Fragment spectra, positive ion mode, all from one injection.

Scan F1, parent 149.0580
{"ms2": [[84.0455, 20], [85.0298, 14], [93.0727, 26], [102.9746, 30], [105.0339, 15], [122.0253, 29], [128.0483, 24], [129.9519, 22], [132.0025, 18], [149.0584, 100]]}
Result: Best ion formula, uncertain: C7H10NaO2+. This scan alone may not settle the call. RT = 82 s

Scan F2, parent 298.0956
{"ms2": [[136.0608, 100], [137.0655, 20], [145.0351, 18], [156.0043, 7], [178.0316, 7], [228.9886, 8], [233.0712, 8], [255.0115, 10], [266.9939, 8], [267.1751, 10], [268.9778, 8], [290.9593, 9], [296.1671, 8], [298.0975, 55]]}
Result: Best ion formula, uncertain: C11H16N5O3S+. This scan alone may not settle the call. RT = 61 s

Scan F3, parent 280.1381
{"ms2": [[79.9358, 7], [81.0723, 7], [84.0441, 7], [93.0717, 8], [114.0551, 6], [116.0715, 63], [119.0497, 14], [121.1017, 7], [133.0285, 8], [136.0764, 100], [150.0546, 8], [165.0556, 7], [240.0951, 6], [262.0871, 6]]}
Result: Low-mass fragments fit 136.0764 C8H10NO+, 121.1017 C9H13+, 116.0715 C5H10NO2+, 114.0551 C5H8NO2+, 84.0441 C4H6NO+. Formula candidates: C11H22NO7+ 0.30; C15H22NO2S+ 0.18. RT = 44 s

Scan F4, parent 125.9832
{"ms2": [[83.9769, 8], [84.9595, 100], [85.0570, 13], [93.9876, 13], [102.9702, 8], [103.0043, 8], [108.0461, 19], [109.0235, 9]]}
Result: Likely inorganic or metal-containing ion. This scan alone may not settle the call. Estimated probability 0.75. RT = 124 s

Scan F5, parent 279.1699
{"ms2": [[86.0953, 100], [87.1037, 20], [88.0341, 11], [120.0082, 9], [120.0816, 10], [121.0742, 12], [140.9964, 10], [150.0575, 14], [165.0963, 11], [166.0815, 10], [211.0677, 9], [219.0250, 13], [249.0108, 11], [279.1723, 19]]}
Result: Likely formula C15H22N2O3 ([M+H]+, ion C15H23N2O3+). RT = 143 s

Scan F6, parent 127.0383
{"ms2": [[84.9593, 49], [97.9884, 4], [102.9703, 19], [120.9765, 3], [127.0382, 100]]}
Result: Likely inorganic or metal-containing ion. Estimated probability 0.80. RT = 96 s

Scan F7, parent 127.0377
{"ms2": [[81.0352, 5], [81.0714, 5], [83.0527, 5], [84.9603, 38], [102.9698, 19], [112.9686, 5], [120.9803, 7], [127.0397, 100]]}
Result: Likely inorganic or metal-containing ion. Estimated probability 0.80. RT = 74 s

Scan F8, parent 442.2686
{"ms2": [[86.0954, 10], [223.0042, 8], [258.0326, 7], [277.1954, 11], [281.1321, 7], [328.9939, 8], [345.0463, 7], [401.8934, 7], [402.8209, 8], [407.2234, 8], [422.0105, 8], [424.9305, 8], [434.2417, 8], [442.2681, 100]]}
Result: Best ion formula, uncertain: C25H36N3O4+. This scan alone may not settle the call. RT = 155 s

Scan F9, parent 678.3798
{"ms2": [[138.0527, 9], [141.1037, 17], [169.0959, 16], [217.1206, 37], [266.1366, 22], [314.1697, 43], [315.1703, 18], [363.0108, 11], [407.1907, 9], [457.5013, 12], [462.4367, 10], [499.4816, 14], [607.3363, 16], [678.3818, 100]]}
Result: Likely formula C32H51N7O9 ([M+H]+, ion C32H52N7O9+). This scan alone may not settle the call. Estimated probability 0.77. RT = 132 s.
Peaks: 141.1037: C7H13N2O+; 169.0959: C6H11N5O+•; 217.1206: C10H13N6+; 607.3363: C30H47N4O9+ loss of C2H5N3; 678.3818: C32H52N7O9+ (precursor)
Ranked candidates for C32H51N7O9 [M+H]+: CC(N)C(=O)N1CCCC1C(=O)N1CCCC1C(=O)NC(C(=O)N1CCCC1C(=O)N1CCCC1C(=O)NC(C(=O)O)C(C)O)C(C)C (in silico) (0.14); none of these (0.86)

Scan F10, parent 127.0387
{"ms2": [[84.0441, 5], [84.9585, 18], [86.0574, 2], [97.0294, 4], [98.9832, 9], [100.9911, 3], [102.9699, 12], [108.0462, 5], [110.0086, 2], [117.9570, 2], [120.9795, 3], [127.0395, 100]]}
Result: Best ion formula, uncertain: C6H7O3+. This scan alone may not settle the call. RT = 42 s

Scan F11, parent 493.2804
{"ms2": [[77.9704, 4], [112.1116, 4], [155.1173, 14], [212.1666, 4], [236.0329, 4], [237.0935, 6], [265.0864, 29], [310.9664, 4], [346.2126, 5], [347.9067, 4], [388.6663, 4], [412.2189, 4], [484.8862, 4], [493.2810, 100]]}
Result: Tentatively O=C1C2c3cc(ccc3OC2c2ccc(O)cc2)C2CC(O)=NCCCN1CCCCNCCCN2 or a related isomer (C28H36N4O4, [M+H]+). This scan alone may not settle the call. Estimated probability 0.51. RT = 149 s.
Peaks: 112.1116: C7H14N+; 155.1173: C8H15N2O+; 265.0864: C17H13O3+; 346.2126: C19H28N3O3+ loss of C9H9NO; 493.2810: C28H37N4O4+ (precursor)
Ranked candidates for C28H36N4O4 [M+H]+: O=C1C2c3cc(ccc3OC2c2ccc(O)cc2)C2CC(O)=NCCCN1CCCCNCCCN2 (0.34); O=C1CC2NCCCNCCCCN(CCCN1)C(=O)C1c3c(cccc32)OC1c1ccc(O)cc1 (0.10); O=C1CC2NCCCNCCCCN(CCCN1)C(=O)C=Cc1ccc(O)c(c1)Oc1ccc2cc1 (0.05); none of these (0.51)

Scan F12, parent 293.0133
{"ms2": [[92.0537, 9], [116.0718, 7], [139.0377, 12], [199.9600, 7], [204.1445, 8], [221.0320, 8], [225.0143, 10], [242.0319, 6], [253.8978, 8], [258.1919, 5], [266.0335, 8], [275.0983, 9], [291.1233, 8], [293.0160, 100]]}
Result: Best ion formula, uncertain: C9H10N4NaO2S2+. This scan alone may not settle the call. RT = 132 s

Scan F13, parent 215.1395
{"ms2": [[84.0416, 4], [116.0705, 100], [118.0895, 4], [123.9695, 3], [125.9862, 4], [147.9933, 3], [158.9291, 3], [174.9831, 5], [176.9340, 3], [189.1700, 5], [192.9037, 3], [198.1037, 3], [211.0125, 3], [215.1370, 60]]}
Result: Low-mass fragments fit 116.0705 C5H10NO2+. Formula candidates: C10H19N2O3+ 0.08. RT = 32 s

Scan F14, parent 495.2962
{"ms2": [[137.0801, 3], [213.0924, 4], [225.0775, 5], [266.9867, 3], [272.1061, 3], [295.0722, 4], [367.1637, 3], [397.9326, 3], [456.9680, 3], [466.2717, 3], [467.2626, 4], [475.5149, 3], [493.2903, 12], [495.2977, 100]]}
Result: Ion formula C28H39N4O4+; adduct and structure open. This scan alone may not settle the call. RT = 141 s

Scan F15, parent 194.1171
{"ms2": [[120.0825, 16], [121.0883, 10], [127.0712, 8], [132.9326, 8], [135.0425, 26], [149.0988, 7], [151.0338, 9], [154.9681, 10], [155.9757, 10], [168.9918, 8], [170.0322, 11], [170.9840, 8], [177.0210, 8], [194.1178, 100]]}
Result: Ion formula C11H16NO2+; adduct and structure open. This scan alone may not settle the call. RT = 138 s

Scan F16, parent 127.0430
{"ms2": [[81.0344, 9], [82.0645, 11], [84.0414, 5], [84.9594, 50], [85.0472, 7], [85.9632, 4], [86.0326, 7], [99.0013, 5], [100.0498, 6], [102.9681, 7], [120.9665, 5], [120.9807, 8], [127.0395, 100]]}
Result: Likely inorganic or metal-containing ion. Estimated probability 0.80. RT = 76 s

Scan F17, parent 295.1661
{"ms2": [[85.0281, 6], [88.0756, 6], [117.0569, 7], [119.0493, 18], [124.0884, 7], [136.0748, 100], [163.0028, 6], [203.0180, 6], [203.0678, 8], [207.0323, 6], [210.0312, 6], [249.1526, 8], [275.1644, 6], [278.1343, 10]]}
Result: Likely formula C15H22N2O4 ([M+H]+, ion C15H23N2O4+). RT = 111 s

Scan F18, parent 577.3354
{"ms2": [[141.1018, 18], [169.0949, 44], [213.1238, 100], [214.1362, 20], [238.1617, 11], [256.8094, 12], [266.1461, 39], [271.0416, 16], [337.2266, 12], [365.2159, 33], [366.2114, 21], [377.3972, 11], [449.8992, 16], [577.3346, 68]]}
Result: Best ion formula, uncertain: C28H45N6O7+. Estimated probability 0.53. RT = 130 s.
Peaks: 141.1018: C7H13N2O+; 213.1238: C10H17N2O3+; 214.1362: C15H18O+•; 266.1461: C8H20N5O5+; 271.0416: C7H7N6O6+; 365.2159: C13H29N6O6+; 577.3346: C28H45N6O7+ (precursor)

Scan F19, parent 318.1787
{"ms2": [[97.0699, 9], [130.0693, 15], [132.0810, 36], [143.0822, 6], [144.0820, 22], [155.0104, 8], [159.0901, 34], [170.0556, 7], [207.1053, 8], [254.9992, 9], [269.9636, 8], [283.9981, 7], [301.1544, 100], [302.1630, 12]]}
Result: Low-mass fragments fit 170.0556 C6H8N3O3+, 132.0810 C9H10N+. RT = 167 s

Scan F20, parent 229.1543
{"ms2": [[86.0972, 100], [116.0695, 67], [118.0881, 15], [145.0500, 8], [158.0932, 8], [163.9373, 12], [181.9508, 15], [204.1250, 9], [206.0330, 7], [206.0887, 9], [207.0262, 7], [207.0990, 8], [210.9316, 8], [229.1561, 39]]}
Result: Ion formula C11H21N2O3+; adduct and structure open. This scan alone may not settle the call. RT = 45 s

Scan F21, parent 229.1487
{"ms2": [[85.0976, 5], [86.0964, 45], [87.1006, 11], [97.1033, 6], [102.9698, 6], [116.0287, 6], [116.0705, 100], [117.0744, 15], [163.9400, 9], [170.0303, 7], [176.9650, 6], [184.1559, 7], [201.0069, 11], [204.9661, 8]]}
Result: Low-mass fragments fit 86.0964 C5H12N+. RT = 69 s

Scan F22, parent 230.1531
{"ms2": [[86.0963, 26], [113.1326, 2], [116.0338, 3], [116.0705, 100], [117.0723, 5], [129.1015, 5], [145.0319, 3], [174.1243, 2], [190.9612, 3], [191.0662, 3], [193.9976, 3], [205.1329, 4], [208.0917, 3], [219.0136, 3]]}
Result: Low-mass fragments fit 86.0963 C5H12N+. RT = 67 s

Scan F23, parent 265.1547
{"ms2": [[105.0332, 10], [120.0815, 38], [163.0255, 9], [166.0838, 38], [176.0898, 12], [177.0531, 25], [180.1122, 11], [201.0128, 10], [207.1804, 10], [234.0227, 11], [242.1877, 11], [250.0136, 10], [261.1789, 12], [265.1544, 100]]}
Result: Likely formula C14H20N2O3 ([M+H]+, ion C14H21N2O3+). RT = 113 s

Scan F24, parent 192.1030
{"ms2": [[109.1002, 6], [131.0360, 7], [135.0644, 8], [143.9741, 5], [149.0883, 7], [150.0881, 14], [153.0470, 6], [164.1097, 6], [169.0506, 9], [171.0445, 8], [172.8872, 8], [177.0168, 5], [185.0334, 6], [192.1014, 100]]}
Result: Best ion formula, uncertain: C11H14NO2+. RT = 124 s

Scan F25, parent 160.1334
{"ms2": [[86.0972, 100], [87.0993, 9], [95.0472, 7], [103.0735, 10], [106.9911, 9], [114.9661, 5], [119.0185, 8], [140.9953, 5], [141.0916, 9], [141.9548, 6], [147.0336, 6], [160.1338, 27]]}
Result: Ion formula C8H18NO2+; adduct and structure open. This scan alone may not settle the call. Estimated probability 0.97. RT = 117 s.
Peaks: 86.0972: C5H12N+ loss of C3H6O2; 160.1338: C8H18NO2+ (precursor)

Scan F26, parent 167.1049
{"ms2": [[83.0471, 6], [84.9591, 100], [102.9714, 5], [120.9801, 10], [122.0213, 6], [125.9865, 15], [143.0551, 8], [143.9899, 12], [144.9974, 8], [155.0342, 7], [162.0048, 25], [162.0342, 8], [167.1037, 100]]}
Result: Likely inorganic or metal-containing ion. This scan alone may not settle the call. Estimated probability 0.75. RT = 150 s

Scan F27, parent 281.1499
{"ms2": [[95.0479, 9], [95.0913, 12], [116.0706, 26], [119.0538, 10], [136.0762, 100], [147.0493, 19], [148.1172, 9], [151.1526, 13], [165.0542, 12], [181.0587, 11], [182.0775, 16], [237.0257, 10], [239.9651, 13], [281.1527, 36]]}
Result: Likely formula C14H20N2O4 ([M+H]+, ion C14H21N2O4+). Estimated probability 0.90. RT = 40 s.
Peaks: 116.0706: C5H10NO2+ loss of C9H11NO2; 136.0762: C8H10NO+ loss of C6H11NO3; 165.0542: C9H9O3+ loss of C5H12N2O; 281.1527: C14H21N2O4+ (precursor)

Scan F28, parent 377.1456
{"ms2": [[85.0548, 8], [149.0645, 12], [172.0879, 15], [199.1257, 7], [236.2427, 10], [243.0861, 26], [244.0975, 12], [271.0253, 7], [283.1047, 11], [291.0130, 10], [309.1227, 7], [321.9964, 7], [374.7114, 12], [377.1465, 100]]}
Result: [M+H]+ of C17H20N4O6; best candidate, uncertain: Riboflavin, Cc1cc2nc3c(=O)[nH]c(=O)nc-3n(CC(O)C(O)C(O)CO)c2cc1C. RT = 137 s

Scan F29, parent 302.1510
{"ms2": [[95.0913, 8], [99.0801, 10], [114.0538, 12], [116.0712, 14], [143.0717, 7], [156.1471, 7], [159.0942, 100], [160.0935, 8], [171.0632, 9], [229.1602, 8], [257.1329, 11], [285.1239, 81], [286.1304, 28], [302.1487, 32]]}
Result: Ion formula C16H20N3O3+; adduct and structure open. Estimated probability 0.98. RT = 140 s.
Peaks: 99.0801: C6H11O+; 116.0712: C5H10NO2+ loss of C11H10N2O; 285.1239: C16H17N2O3+ loss of NH3; 286.1304: C16H18N2O3+•; 302.1487: C16H20N3O3+ (precursor)

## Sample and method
Organism: Homo sapiens
Instrument: impact
Method: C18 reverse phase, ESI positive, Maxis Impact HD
Time: day 6
Extract: ethanol-water (9:1)
Clinical group: healthy
Material: feces
Study: Malawi Legume Study
